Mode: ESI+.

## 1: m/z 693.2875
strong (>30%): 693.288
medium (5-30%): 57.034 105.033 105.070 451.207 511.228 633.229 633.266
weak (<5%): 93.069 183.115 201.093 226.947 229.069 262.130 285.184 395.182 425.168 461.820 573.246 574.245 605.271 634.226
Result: Best ion formula, uncertain: C36H46NaO12+. Confidence 0.81. Retention time: 560 s.
Peak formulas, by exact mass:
  57.034 C3H5O+
  93.069 C7H9+
  105.033 C7H5O+
  105.070 C8H9+
  201.093 C13H13O2+
  425.168 C17H29O12+
  451.207 C25H32NaO6+
  633.229 C33H38NaO11+
  633.266 C34H42NaO10+
  693.288 precursor
Candidates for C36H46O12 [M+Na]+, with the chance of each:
  Premyrsinol-3-propanoate-5-benzoate-7,13,17-triacetate, CCC(=O)OC1C(C)CC2(O)C(=O)C(C)(OC(C)=O)C3C4C(CC(OC(C)=O)C3(COC(C)=O)C(OC(=O)c3ccccc3)C12)C4(C)C, p=0.10
  something else, p=0.90

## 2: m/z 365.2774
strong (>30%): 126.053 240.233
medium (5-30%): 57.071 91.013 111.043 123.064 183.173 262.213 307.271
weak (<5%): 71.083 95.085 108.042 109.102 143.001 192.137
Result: Likely Lauramidopropyl betaine, CCCCCCCCCCCC(=O)NCCC[N+](C)(C)CC(=O)[O-] or a close isomer (C19H38N2O3, [M+Na]+). Class: Carboxylic acids and derivatives. Confidence 0.74. Retention time: 561 s.
Peak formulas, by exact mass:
  57.071 C4H9+
  95.085 C7H11+
  126.053 C4H9NNaO2+
  183.173 C12H23O+
  240.233 C15H30NO+
  262.213 C15H29NNaO+
  307.271 C17H36N2NaO+
Candidates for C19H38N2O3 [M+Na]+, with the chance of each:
  Lauramidopropyl betaine, CCCCCCCCCCCC(=O)NCCC[N+](C)(C)CC(=O)[O-], p=0.74
  something else, p=0.26

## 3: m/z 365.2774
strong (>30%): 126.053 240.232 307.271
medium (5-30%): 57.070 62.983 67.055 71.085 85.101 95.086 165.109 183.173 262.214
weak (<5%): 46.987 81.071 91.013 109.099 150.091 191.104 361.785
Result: Likely Lauramidopropyl betaine, CCCCCCCCCCCC(=O)NCCC[N+](C)(C)CC(=O)[O-] or a close isomer (C19H38N2O3, [M+Na]+). Class: Carboxylic acids and derivatives. Confidence 0.84. Retention time: 562 s.
Peak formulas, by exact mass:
  57.070 C4H9+
  62.983 C2NaO+
  67.055 C5H7+
  71.085 C5H11+
  85.101 C6H13+
  95.086 C7H11+
  126.053 C4H9NNaO2+
  150.091 C9H12NO+
  183.173 C12H23O+
  240.232 C15H30NO+
Candidates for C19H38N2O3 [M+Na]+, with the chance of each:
  Lauramidopropyl betaine, CCCCCCCCCCCC(=O)NCCC[N+](C)(C)CC(=O)[O-], p=0.84
  something else, p=0.16

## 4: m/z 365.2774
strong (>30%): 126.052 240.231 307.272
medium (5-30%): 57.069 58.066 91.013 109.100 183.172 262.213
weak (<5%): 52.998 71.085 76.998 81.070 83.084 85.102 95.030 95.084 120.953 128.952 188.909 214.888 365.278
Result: Likely Lauramidopropyl betaine, CCCCCCCCCCCC(=O)NCCC[N+](C)(C)CC(=O)[O-] or a close isomer (C19H38N2O3, [M+Na]+). Confidence 0.75. Retention time: 563 s.
Peak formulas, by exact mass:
  57.069 C4H9+
  58.066 C3H8N+
  85.102 C6H13+
  126.052 C4H9NNaO2+
  240.231 C15H30NO+
  262.213 C15H29NNaO+
  365.278 precursor
Candidates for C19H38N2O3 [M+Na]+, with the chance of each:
  Lauramidopropyl betaine, CCCCCCCCCCCC(=O)NCCC[N+](C)(C)CC(=O)[O-], p=0.75
  something else, p=0.25

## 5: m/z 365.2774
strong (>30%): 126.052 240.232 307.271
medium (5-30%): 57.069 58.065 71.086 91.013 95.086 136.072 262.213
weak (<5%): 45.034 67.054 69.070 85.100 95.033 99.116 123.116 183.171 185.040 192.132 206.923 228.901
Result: Likely Lauramidopropyl betaine, CCCCCCCCCCCC(=O)NCCC[N+](C)(C)CC(=O)[O-] or a close isomer (C19H38N2O3, [M+Na]+). Confidence 0.84. Retention time: 564 s.
Peak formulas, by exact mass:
  57.069 C4H9+
  58.065 C3H8N+
  71.086 C5H11+
  85.100 C6H13+
  95.086 C7H11+
  126.052 C4H9NNaO2+
  136.072 C6H11NNaO+
  240.232 C15H30NO+
  262.213 C15H29NNaO+
  307.271 C17H36N2NaO+
Candidates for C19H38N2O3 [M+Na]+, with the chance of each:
  Lauramidopropyl betaine, CCCCCCCCCCCC(=O)NCCC[N+](C)(C)CC(=O)[O-], p=0.84
  something else, p=0.16

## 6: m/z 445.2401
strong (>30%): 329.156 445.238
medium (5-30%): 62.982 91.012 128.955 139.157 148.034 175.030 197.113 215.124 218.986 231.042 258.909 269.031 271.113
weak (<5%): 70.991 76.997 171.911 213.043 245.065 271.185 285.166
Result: Best ion formula, uncertain: C20H38NaO9+. Retention time: 565 s.

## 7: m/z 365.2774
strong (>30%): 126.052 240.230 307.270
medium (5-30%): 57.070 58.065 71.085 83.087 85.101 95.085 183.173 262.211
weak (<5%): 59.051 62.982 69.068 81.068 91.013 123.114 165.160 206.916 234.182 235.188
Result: Likely Lauramidopropyl betaine, CCCCCCCCCCCC(=O)NCCC[N+](C)(C)CC(=O)[O-] or a close isomer (C19H38N2O3, [M+Na]+). Confidence 0.85. Retention time: 566 s.
Peak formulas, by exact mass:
  57.070 C4H9+
  58.065 C3H8N+
  71.085 C5H11+
  83.087 C6H11+
  85.101 C6H13+
  95.085 C7H11+
  126.052 C4H9NNaO2+
  183.173 C12H23O+
  240.230 C15H30NO+
  307.270 C17H36N2NaO+
Candidates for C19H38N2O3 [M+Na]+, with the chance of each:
  Lauramidopropyl betaine, CCCCCCCCCCCC(=O)NCCC[N+](C)(C)CC(=O)[O-], p=0.85
  something else, p=0.15

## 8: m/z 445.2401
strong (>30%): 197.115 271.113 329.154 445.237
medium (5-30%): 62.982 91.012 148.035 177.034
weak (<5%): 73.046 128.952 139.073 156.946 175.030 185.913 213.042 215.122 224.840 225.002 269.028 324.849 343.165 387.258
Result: Best ion formula, uncertain: C20H38NaO9+. Confidence 0.67. Retention time: 566 s.
Peak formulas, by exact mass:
  139.073 C6H12NaO2+
  271.113 C11H20NaO6+
  329.154 C14H26NaO7+
  445.237 precursor

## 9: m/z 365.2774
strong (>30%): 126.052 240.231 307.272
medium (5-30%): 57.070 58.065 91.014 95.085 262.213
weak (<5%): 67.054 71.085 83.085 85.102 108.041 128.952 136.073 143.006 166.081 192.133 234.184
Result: Likely Lauramidopropyl betaine, CCCCCCCCCCCC(=O)NCCC[N+](C)(C)CC(=O)[O-] or a close isomer (C19H38N2O3, [M+Na]+). Confidence 0.75. Retention time: 567 s.
Peak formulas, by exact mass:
  57.070 C4H9+
  58.065 C3H8N+
  67.054 C5H7+
  85.102 C6H13+
  95.085 C7H11+
  126.052 C4H9NNaO2+
  240.231 C15H30NO+
  262.213 C15H29NNaO+
Candidates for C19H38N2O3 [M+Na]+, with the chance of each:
  Lauramidopropyl betaine, CCCCCCCCCCCC(=O)NCCC[N+](C)(C)CC(=O)[O-], p=0.75
  something else, p=0.25

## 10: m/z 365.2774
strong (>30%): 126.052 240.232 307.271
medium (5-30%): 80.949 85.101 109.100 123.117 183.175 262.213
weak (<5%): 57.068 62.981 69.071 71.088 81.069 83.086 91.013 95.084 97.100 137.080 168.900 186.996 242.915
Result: Likely Lauramidopropyl betaine, CCCCCCCCCCCC(=O)NCCC[N+](C)(C)CC(=O)[O-] or a close isomer (C19H38N2O3, [M+Na]+). Confidence 0.74. Retention time: 569 s.
Peak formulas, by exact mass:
  83.086 C6H11+
  85.101 C6H13+
  123.117 C9H15+
  126.052 C4H9NNaO2+
  183.175 C12H23O+
  240.232 C15H30NO+
  262.213 C15H29NNaO+
  307.271 C17H36N2NaO+
Candidates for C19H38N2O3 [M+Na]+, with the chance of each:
  Lauramidopropyl betaine, CCCCCCCCCCCC(=O)NCCC[N+](C)(C)CC(=O)[O-], p=0.74
  something else, p=0.26

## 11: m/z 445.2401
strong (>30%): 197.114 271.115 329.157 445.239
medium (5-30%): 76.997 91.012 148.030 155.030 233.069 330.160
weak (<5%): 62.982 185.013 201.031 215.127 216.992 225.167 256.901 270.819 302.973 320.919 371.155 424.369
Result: Best ion formula, uncertain: C20H38NaO9+. Confidence 0.67. Retention time: 569 s.
Peak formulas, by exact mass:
  155.030 C5H8NaO4+
  197.114 C9H18NaO3+
  271.115 C11H20NaO6+
  329.157 C14H26NaO7+
  445.239 precursor

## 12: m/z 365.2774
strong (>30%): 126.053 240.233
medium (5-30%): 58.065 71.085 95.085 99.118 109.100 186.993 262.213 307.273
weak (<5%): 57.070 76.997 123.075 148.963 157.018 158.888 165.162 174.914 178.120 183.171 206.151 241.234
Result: Likely Lauramidopropyl betaine, CCCCCCCCCCCC(=O)NCCC[N+](C)(C)CC(=O)[O-] or a close isomer (C19H38N2O3, [M+Na]+). Confidence 0.82. Retention time: 570 s.
Peak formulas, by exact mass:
  58.065 C3H8N+
  71.085 C5H11+
  95.085 C7H11+
  99.118 C7H15+
  126.053 C4H9NNaO2+
  240.233 C15H30NO+
  262.213 C15H29NNaO+
Candidates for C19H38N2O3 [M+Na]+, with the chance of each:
  Lauramidopropyl betaine, CCCCCCCCCCCC(=O)NCCC[N+](C)(C)CC(=O)[O-], p=0.82
  something else, p=0.18

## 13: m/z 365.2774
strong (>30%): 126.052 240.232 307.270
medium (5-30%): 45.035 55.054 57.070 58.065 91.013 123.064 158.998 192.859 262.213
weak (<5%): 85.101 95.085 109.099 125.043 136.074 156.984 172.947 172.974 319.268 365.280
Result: Likely Lauramidopropyl betaine, CCCCCCCCCCCC(=O)NCCC[N+](C)(C)CC(=O)[O-] or a close isomer (C19H38N2O3, [M+Na]+). Confidence 0.83. Retention time: 571 s.
Peak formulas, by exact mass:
  45.035 C2H5O+
  55.054 C4H7+
  57.070 C4H9+
  58.065 C3H8N+
  126.052 C4H9NNaO2+
  240.232 C15H30NO+
  262.213 C15H29NNaO+
  307.270 C17H36N2NaO+
  365.280 precursor
Candidates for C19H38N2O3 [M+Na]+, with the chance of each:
  Lauramidopropyl betaine, CCCCCCCCCCCC(=O)NCCC[N+](C)(C)CC(=O)[O-], p=0.83
  something else, p=0.17

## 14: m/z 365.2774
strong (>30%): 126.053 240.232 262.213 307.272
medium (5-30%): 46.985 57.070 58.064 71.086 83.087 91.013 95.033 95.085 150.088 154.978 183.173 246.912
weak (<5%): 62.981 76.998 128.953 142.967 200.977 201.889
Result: Likely Lauramidopropyl betaine, CCCCCCCCCCCC(=O)NCCC[N+](C)(C)CC(=O)[O-] or a close isomer (C19H38N2O3, [M+Na]+). Confidence 0.83. Retention time: 572 s.
Peak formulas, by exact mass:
  57.070 C4H9+
  58.064 C3H8N+
  71.086 C5H11+
  83.087 C6H11+
  95.085 C7H11+
  126.053 C4H9NNaO2+
  150.088 C7H13NNaO+
  183.173 C12H23O+
  240.232 C15H30NO+
  262.213 C15H29NNaO+
Candidates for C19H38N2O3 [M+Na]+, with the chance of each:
  Lauramidopropyl betaine, CCCCCCCCCCCC(=O)NCCC[N+](C)(C)CC(=O)[O-], p=0.83
  something else, p=0.17

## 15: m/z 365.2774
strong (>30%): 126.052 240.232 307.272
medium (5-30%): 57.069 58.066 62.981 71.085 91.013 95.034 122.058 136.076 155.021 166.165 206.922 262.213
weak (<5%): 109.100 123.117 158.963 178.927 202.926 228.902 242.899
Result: Likely Lauramidopropyl betaine, CCCCCCCCCCCC(=O)NCCC[N+](C)(C)CC(=O)[O-] or a close isomer (C19H38N2O3, [M+Na]+). Class: Carboxylic acids and derivatives. Confidence 0.82. Retention time: 574 s.
Peak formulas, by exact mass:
  57.069 C4H9+
  58.066 C3H8N+
  71.085 C5H11+
  122.058 C5H9NNaO+
  126.052 C4H9NNaO2+
  136.076 C8H10NO+
  240.232 C15H30NO+
  262.213 C15H29NNaO+
Candidates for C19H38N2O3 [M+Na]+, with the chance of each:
  Lauramidopropyl betaine, CCCCCCCCCCCC(=O)NCCC[N+](C)(C)CC(=O)[O-], p=0.82
  something else, p=0.18

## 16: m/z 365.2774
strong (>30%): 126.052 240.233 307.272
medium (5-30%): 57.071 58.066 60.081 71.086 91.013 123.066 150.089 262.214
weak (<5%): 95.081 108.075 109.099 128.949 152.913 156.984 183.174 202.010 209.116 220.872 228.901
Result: Likely Lauramidopropyl betaine, CCCCCCCCCCCC(=O)NCCC[N+](C)(C)CC(=O)[O-] or a close isomer (C19H38N2O3, [M+Na]+). Confidence 0.83. Retention time: 575 s.
Peak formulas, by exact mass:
  57.071 C4H9+
  58.066 C3H8N+
  60.081 C3H10N+
  71.086 C5H11+
  126.052 C4H9NNaO2+
  150.089 C7H13NNaO+
  183.174 C12H23O+
  240.233 C15H30NO+
Candidates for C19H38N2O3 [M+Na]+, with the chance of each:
  Lauramidopropyl betaine, CCCCCCCCCCCC(=O)NCCC[N+](C)(C)CC(=O)[O-], p=0.83
  something else, p=0.17

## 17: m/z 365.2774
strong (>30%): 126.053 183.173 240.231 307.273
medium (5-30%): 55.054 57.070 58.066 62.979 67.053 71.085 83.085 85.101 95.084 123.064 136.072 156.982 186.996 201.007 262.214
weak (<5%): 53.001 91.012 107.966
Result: Likely Lauramidopropyl betaine, CCCCCCCCCCCC(=O)NCCC[N+](C)(C)CC(=O)[O-] or a close isomer (C19H38N2O3, [M+Na]+). Confidence 0.84. Retention time: 576 s.
Peak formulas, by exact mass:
  55.054 C4H7+
  57.070 C4H9+
  58.066 C3H8N+
  71.085 C5H11+
  83.085 C6H11+
  85.101 C6H13+
  126.053 C4H9NNaO2+
  183.173 C12H23O+
  240.231 C15H30NO+
  262.214 C15H29NNaO+
Candidates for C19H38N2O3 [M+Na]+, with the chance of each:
  Lauramidopropyl betaine, CCCCCCCCCCCC(=O)NCCC[N+](C)(C)CC(=O)[O-], p=0.84
  something else, p=0.16

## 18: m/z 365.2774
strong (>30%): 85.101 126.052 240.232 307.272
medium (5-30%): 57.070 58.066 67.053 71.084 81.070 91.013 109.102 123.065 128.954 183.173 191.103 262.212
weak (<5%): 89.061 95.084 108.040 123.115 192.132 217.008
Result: Likely Lauramidopropyl betaine, CCCCCCCCCCCC(=O)NCCC[N+](C)(C)CC(=O)[O-] or a close isomer (C19H38N2O3, [M+Na]+). Class: Carboxylic acids and derivatives. Confidence 0.84. Retention time: 577 s.
Peak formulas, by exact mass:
  57.070 C4H9+
  58.066 C3H8N+
  71.084 C5H11+
  81.070 C6H9+
  85.101 C6H13+
  109.102 C8H13+
  126.052 C4H9NNaO2+
  183.173 C12H23O+
  191.103 C10H16NaO2+
  240.232 C15H30NO+
  262.212 C15H29NNaO+
Candidates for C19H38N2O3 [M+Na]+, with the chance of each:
  Lauramidopropyl betaine, CCCCCCCCCCCC(=O)NCCC[N+](C)(C)CC(=O)[O-], p=0.84
  something else, p=0.16

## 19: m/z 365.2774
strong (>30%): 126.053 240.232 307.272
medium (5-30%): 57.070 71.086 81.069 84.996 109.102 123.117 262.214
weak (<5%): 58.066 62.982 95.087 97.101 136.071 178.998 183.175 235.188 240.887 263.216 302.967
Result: Likely Lauramidopropyl betaine, CCCCCCCCCCCC(=O)NCCC[N+](C)(C)CC(=O)[O-] or a close isomer (C19H38N2O3, [M+Na]+). Class: Carboxylic acids and derivatives. Confidence 0.74. Retention time: 579 s.
Peak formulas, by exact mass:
  57.070 C4H9+
  71.086 C5H11+
  81.069 C6H9+
  109.102 C8H13+
  123.117 C9H15+
  126.053 C4H9NNaO2+
  240.232 C15H30NO+
  262.214 C15H29NNaO+
Candidates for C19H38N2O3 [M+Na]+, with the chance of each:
  Lauramidopropyl betaine, CCCCCCCCCCCC(=O)NCCC[N+](C)(C)CC(=O)[O-], p=0.74
  something else, p=0.26

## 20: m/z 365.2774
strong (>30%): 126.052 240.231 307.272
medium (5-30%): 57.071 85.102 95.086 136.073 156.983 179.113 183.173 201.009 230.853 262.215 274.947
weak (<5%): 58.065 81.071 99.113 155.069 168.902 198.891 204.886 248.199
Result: Likely Lauramidopropyl betaine, CCCCCCCCCCCC(=O)NCCC[N+](C)(C)CC(=O)[O-] or a close isomer (C19H38N2O3, [M+Na]+). Confidence 0.83. Retention time: 580 s.
Peak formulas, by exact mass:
  57.071 C4H9+
  58.065 C3H8N+
  81.071 C6H9+
  85.102 C6H13+
  95.086 C7H11+
  126.052 C4H9NNaO2+
  136.073 C6H11NNaO+
  183.173 C12H23O+
  240.231 C15H30NO+
Candidates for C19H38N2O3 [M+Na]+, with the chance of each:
  Lauramidopropyl betaine, CCCCCCCCCCCC(=O)NCCC[N+](C)(C)CC(=O)[O-], p=0.83
  something else, p=0.17

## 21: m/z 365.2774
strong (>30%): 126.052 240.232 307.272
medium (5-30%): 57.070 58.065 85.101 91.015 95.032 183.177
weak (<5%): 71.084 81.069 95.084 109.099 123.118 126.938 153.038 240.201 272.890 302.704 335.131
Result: Likely Lauramidopropyl betaine, CCCCCCCCCCCC(=O)NCCC[N+](C)(C)CC(=O)[O-] or a close isomer (C19H38N2O3, [M+Na]+). Confidence 0.84. Retention time: 581 s.
Peak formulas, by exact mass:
  57.070 C4H9+
  58.065 C3H8N+
  85.101 C6H13+
  126.052 C4H9NNaO2+
  240.232 C15H30NO+
Candidates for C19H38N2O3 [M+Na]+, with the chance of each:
  Lauramidopropyl betaine, CCCCCCCCCCCC(=O)NCCC[N+](C)(C)CC(=O)[O-], p=0.84
  something else, p=0.16

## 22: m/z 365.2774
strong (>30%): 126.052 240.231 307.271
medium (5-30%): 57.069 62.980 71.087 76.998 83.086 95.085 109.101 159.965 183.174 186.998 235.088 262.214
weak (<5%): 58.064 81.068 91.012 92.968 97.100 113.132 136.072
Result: Likely Lauramidopropyl betaine, CCCCCCCCCCCC(=O)NCCC[N+](C)(C)CC(=O)[O-] or a close isomer (C19H38N2O3, [M+Na]+). Class: Carboxylic acids and derivatives. Confidence 0.83. Retention time: 582 s.
Peak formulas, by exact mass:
  57.069 C4H9+
  58.064 C3H8N+
  71.087 C5H11+
  83.086 C6H11+
  97.100 C7H13+
  109.101 C8H13+
  113.132 C8H17+
  126.052 C4H9NNaO2+
  136.072 C6H11NNaO+
  183.174 C12H23O+
  240.231 C15H30NO+
  262.214 C15H29NNaO+
  307.271 C17H36N2NaO+
Candidates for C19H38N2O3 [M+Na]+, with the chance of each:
  Lauramidopropyl betaine, CCCCCCCCCCCC(=O)NCCC[N+](C)(C)CC(=O)[O-], p=0.83
  something else, p=0.17

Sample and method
Source: Euphorbia amygdaloides ssp semiperfoliata
Preparation in this study: Plant extract and fractions analysed by supercritical fluid chromatography (CO2 with ethanol) on an Agilent 6540 QTOF.
Method: SFC-QTOF MS/MS, Agilent 6540, CO2 with ethanol
Data set: SFC-MS/MS of extract and fractions from Euphorbia amygdaloides ssp semiperfoliata (Euphorbiaceae, plant)
